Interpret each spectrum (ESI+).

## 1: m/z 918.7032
415.3219 | 1.00 (C27H43O3+); 397.3121 | 0.82 (C27H41O2+); 473.3248 | 0.78; 468.3690 | 0.67; 416.3245 | 0.31; 398.3156 | 0.26; 469.3730 | 0.21; 474.3272 | 0.10; 471.3091 | 0.07; 417.3302 | 0.05; 413.3067 | 0.05 (C27H41O3+); 470.3764 | 0.04; 433.3327 | 0.04; 466.3550 | 0.03; 399.3180 | 0.03; 379.3001 | 0.03; 491.3333 | 0.03; 395.2927 | 0.02; 472.3149 | 0.02
Result: Likely trihydroxycholestanoic acid, CC(CCCC(C)C1CCC2C3C(O)CC4CC(O)CCC4(C)C3CC(O)C12C)C(=O)O or a close isomer (C27H46O5, [2M+NH4]+). Class: Steroids and steroid derivatives. Another ion of the same compound would help confirm this. (p = 0.76). Retention time: 6.1 min.

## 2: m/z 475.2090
148.0050 | 1.00; 416.1338 | 0.40 (C16H27NNaO8S+); 475.2079 | 0.36 (precursor); 86.0967 | 0.27 (C5H12N+); 173.1289 | 0.26 (C8H17N2O2+); 177.0553 | 0.25 (C10H9O3+); 291.1197 | 0.21; 173.0946 | 0.20 (C10H14NaO+); 120.0815 | 0.19 (C8H10N+); 314.1068 | 0.18 (C12H21NNaO5S+); 206.1182 | 0.17 (C12H16NO2+); 70.0628 | 0.15; 179.0725 | 0.12 (C10H11O3+); 135.0649 | 0.10 (C5H11O4+); 136.0764 | 0.09 (C8H10NO+); 417.1433 | 0.09; 187.1436 | 0.09 (C9H19N2O2+); 239.1161 | 0.09; 143.1185 | 0.09 (C7H15N2O+); 141.0987 | 0.09; 155.0827 | 0.09; 201.1194 | 0.09; 195.0809 | 0.08; 110.0729 | 0.08; 346.1327 | 0.08; 73.0831 | 0.08; 251.1478 | 0.08; 122.0275 | 0.08 (C3H8NO2S+)
Result: Ion C19H36N2NaO8S+, likely [M+Na]+ of C19H36N2O8S; structure open. Another ion of the same compound would help confirm this. (p = 0.81). Retention time: 3.0 min.

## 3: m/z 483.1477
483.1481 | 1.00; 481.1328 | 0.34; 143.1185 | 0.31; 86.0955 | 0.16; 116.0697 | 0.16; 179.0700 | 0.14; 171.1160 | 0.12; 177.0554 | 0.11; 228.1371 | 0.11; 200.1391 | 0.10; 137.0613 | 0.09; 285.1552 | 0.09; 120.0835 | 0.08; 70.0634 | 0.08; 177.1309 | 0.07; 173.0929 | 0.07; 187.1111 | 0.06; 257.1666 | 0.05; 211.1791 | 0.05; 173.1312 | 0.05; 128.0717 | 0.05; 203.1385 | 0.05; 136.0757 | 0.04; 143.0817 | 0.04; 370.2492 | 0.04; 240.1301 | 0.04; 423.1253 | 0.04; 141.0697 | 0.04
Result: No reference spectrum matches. No confident formula. Losses from the precursor: C2H4O2 to 423.1253. By mass alone: 116.0697 C5H10NO2+, 86.0955 C5H12N+. Often a marker: 86.0955 (leucine or isoleucine immonium); isomers are possible. Retention time: 2.9 min.

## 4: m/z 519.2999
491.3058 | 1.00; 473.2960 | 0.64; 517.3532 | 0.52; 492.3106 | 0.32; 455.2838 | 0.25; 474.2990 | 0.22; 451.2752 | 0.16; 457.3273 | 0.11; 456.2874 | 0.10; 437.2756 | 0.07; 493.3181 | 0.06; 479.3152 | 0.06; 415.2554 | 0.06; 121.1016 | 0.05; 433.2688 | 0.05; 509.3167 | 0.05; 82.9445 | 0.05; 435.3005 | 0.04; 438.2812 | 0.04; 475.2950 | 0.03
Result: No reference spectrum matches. No confident formula. Losses from the precursor: CO to 491.3058, CH2O2 to 473.2960, CH2O2 + H2O to 455.2838. By mass alone: 121.1016 C9H13+. Retention time: 6.9 min.

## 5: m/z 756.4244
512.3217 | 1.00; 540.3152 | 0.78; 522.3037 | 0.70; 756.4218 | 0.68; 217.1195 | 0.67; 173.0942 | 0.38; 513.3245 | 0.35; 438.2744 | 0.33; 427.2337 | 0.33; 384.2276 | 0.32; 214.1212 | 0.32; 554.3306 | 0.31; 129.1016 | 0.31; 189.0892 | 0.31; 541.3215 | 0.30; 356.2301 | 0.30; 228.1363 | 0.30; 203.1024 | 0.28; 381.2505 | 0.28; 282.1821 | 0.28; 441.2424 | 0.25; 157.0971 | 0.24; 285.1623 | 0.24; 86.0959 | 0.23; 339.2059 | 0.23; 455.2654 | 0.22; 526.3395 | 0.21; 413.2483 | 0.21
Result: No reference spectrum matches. No confident formula. By mass alone: 86.0959 C5H12N+. Often a marker: 86.0959 (leucine or isoleucine immonium); isomers are possible. Retention time: 3.2 min.

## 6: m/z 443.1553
179.0714 | 1.00 (C10H11O3+); 137.0601 | 0.92 (C8H9O2+); 177.0559 | 0.89 (C10H9O3+); 173.0930 | 0.30; 145.0293 | 0.20 (C9H5O2+); 129.1025 | 0.10; 178.0599 | 0.09; 180.0748 | 0.08; 86.0956 | 0.07; 214.1191 | 0.06; 138.0647 | 0.06; 70.0645 | 0.05; 157.0969 | 0.05; 215.1356 | 0.05; 116.0724 | 0.05; 115.0395 | 0.04 (C5H7O3+); 110.0712 | 0.04; 143.1179 | 0.04; 117.0356 | 0.04; 85.0290 | 0.04; 146.0312 | 0.04; 97.0292 | 0.04; 221.0833 | 0.03; 72.0810 | 0.03; 215.0727 | 0.03; 257.0823 | 0.03; 136.0768 | 0.03; 200.1397 | 0.03
Result: Tentative composition C20H27O11+. (p = 0.52). Retention time: 2.9 min.

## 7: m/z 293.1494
144.0810 | 1.00 (C10H10N+); 146.0601 | 0.26 (C9H8NO+); 188.0737 | 0.25; 136.0762 | 0.14 (C8H10NO+); 120.0790 | 0.14; 145.0864 | 0.13; 91.0548 | 0.08 (C7H7+); 103.0536 | 0.07 (C8H7+); 189.0782 | 0.07; 86.0963 | 0.07 (C5H12N+); 143.0759 | 0.07; 159.0931 | 0.06 (C10H11N2+); 119.0489 | 0.06 (C8H7O+); 132.0784 | 0.06; 158.9272 | 0.06; 107.0495 | 0.06 (C7H7O+); 115.0504 | 0.05 (C4H7N2O2+); 84.9588 | 0.04
Result: Tentative composition C15H21N2O4+. (p = 0.66). Retention time: 1.5 min.
Candidates for C15H20N2O4 [M+H]+, with the chance of each: NCCc1cn(C2OC(CO)C(O)C2O)c2ccccc12 (in silico): 0.15; not listed: 0.85

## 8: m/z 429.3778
165.0923 | 1.00 (C10H13O2+); 311.2958 | 0.49 (C20H39O2+); 166.0955 | 0.17; 312.3027 | 0.08; 205.1244 | 0.04 (C13H17O2+); 119.0867 | 0.04; 429.3776 | 0.03 (precursor); 413.3383 | 0.03
Result: Tentative composition C29H49O2+. A better scan would help confirm this. (p = 0.82). Retention time: 7.3 min.
Candidates for C29H48O2 [M+H]+, with the chance of each: Cc1c(C)c2c(c(C)c1O)CCC(C)(C=CCC(C)CCCC(C)CCCC(C)C)O2: 0.14; Cc1c(C)c2c(c(C)c1O)CCC(C)(CCCC(C)CCCC(C)CCC1CC1C)O2: 0.04; C=C(C)C(CCC(C)CCCC(C)C)CCC1(C)CCc2c(C)c(O)c(C)c(C)c2O1: 0.03; not listed: 0.79

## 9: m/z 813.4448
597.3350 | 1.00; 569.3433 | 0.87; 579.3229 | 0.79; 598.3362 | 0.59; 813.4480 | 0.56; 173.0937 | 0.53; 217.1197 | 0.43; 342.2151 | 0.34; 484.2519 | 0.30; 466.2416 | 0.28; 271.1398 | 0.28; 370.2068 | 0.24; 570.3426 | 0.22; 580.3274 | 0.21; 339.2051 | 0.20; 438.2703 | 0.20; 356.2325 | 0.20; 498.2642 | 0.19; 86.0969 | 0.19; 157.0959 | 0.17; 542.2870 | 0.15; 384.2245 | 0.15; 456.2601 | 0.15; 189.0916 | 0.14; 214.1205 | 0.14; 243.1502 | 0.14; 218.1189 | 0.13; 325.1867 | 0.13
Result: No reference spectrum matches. No confident formula. By mass alone: 86.0969 C5H12N+. Often a marker: 86.0969 (leucine or isoleucine immonium); isomers are possible. Retention time: 3.2 min.

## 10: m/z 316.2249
188.0719 | 1.00; 146.0602 | 0.40 (C9H8NO+); 159.0937 | 0.36 (C10H11N2+); 86.0962 | 0.35 (C5H12N+); 132.0803 | 0.22 (C9H10N+); 144.0820 | 0.20 (C10H10N+); 157.1336 | 0.13 (C8H17N2O+); 170.0637 | 0.10; 205.0972 | 0.10; 130.0647 | 0.08 (C9H8N+); 189.0753 | 0.07; 118.0646 | 0.07 (C8H8N+); 160.0779 | 0.07; 187.0864 | 0.06; 149.0562 | 0.06 (C4H9N2O4+); 142.0673 | 0.05; 120.0801 | 0.05 (C8H10N+); 87.1006 | 0.04; 177.0558 | 0.04; 93.0697 | 0.04; 156.1049 | 0.03; 247.0833 | 0.03; 145.0300 | 0.03; 119.0876 | 0.03; 129.1029 | 0.03
Result: Tentative composition C15H30N3O4+. (p = 0.71). Retention time: 3.1 min.

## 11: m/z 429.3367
411.3271 | 1.00 (C28H43O2+); 412.3287 | 0.37; 145.1019 | 0.30 (C11H13+); 255.2122 | 0.30 (C19H27+); 95.0853 | 0.27 (C7H11+); 213.1650 | 0.27 (C16H21+); 159.1184 | 0.25 (C12H15+); 411.2914 | 0.24; 133.1021 | 0.24 (C10H13+); 183.1190 | 0.20 (C14H15+); 109.1017 | 0.18 (C8H13+); 131.0853 | 0.17 (C10H11+); 119.0864 | 0.17 (C9H11+); 173.1318 | 0.17 (C13H17+); 353.2509 | 0.16; 157.1031 | 0.16 (C12H13+); 227.1809 | 0.16 (C17H23+); 107.0869 | 0.16 (C8H11+); 135.1173 | 0.16 (C10H15+); 254.2031 | 0.15; 147.1175 | 0.15 (C11H15+); 105.0686 | 0.15; 393.2808 | 0.14; 155.0856 | 0.13 (C12H11+); 143.0848 | 0.13 (C11H11+); 171.1157 | 0.13; 211.1509 | 0.13 (C16H19+); 185.1338 | 0.12 (C14H17+)
Result: Tentatively CC(CCCC(C)C1CCC2C3C(O)CC4CC(O)CCC4(C)C3CC(O)C12C)CC(=O)O or a related isomer (C28H48O5, [M+H-2H2O]+). (p = 0.51). Retention time: 6.4 min.

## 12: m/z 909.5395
693.4279 | 1.00; 470.2615 | 0.95; 909.5395 | 0.60 (precursor); 217.1198 | 0.55; 694.4313 | 0.37; 327.2039 | 0.34; 471.2639 | 0.24; 412.2953 | 0.21; 254.1508 | 0.19; 580.3467 | 0.17; 440.2893 | 0.16; 299.2107 | 0.16; 583.3459 | 0.13; 424.2564 | 0.13; 665.4296 | 0.12; 675.4225 | 0.08; 271.0609 | 0.08; 666.4362 | 0.08; 441.2898 | 0.08; 695.4299 | 0.07; 328.2065 | 0.07; 481.2777 | 0.07; 228.1357 | 0.07 (C10H18N3O3+); 367.2366 | 0.07; 584.3466 | 0.07; 173.0934 | 0.07 (C7H13N2O3+); 311.1759 | 0.07; 155.0827 | 0.07 (C7H11N2O2+)
Result: Tentative composition C42H73N10O12+. (p = 0.65). Retention time: 3.8 min.

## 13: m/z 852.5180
470.2610 | 1.00; 636.4075 | 0.99; 852.5176 | 0.65 (precursor); 217.1201 | 0.56; 523.3270 | 0.36; 270.1824 | 0.34 (C13H24N3O3+); 471.2633 | 0.31; 367.2368 | 0.31; 637.4087 | 0.29; 254.1519 | 0.26 (C12H20N3O3+); 155.0808 | 0.25; 339.2396 | 0.22; 608.4175 | 0.21; 331.2286 | 0.20; 173.0948 | 0.20; 524.3243 | 0.19; 189.0870 | 0.18 (C7H13N2O4+); 495.3223 | 0.16; 537.3431 | 0.16; 638.4108 | 0.15; 271.0643 | 0.15; 383.2609 | 0.14; 424.2543 | 0.14; 226.1554 | 0.13; 271.1885 | 0.13; 72.0810 | 0.12 (C4H10N+); 268.1677 | 0.12 (C13H22N3O3+); 287.1355 | 0.11
Result: Tentatively CC(C)CC(NC(=O)C(NC(=O)C1CCCN1C(=O)C(C)NC(=O)C(NC(=O)CNC(=O)C1CCCN1C(=O)C(N)C(C)C)C(C)C)C(C)O)C(=O)NC(C(=O)O)C(C)C or a related isomer (C40H69N9O11, [M+H]+). (p = 0.51). Retention time: 3.7 min.

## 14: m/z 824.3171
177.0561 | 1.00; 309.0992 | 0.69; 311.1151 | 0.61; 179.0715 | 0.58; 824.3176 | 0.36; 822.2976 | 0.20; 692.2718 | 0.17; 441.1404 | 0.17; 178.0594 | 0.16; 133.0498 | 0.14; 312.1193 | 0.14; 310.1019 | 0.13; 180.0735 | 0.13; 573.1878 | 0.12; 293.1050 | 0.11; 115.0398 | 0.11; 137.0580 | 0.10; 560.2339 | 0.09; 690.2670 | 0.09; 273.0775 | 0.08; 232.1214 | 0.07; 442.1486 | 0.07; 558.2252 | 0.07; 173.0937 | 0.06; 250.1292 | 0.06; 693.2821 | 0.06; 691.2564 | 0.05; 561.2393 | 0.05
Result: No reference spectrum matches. No confident formula. Losses from the precursor: C5H8O4 to 692.2718. By mass alone: 115.0398 C5H7O3+. Retention time: 2.8 min.

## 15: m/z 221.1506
186.1143 | 1.00 (C9H16NO3+); 168.1030 | 0.49 (C9H14NO2+); 138.0563 | 0.37; 72.0799 | 0.35 (C4H10N+); 96.0434 | 0.20 (C5H6NO+); 144.0660 | 0.19 (C6H10NO3+); 84.0805 | 0.16 (C5H10N+); 98.9759 | 0.16; 163.9711 | 0.16; 114.0917 | 0.15 (C6H12NO+); 126.0930 | 0.15 (C7H12NO+); 126.0568 | 0.14 (C6H8NO2+); 181.9817 | 0.14; 112.0764 | 0.12 (C6H10NO+); 199.9914 | 0.12; 127.0961 | 0.08; 204.1252 | 0.08 (C9H18NO4+); 150.0885 | 0.07; 124.0775 | 0.07 (C7H10NO+); 101.0075 | 0.06; 129.0039 | 0.06; 144.1017 | 0.06 (C7H14NO2+); 98.0612 | 0.06 (C5H8NO+); 145.0727 | 0.06; 84.0444 | 0.06 (C4H6NO+); 149.1103 | 0.06; 156.0336 | 0.06; 74.0607 | 0.06 (C3H8NO+)
Result: Ion C9H21N2O4+, likely [M+H]+ of C9H20N2O4; structure open. A better scan would help confirm this. (p = 0.88). Retention time: 0.2 min.
Candidates for C9H20N2O4 [M+H]+, with the chance of each: NCCCCNCC(=O)C(O)C(O)CO (in silico): 0.16; not listed: 0.84

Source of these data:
Organism or sample type: Acinonyx jubatus
Acquired on: maXis
Study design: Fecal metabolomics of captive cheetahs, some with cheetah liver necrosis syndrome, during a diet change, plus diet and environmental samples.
Material: feces
Health: healthy
Data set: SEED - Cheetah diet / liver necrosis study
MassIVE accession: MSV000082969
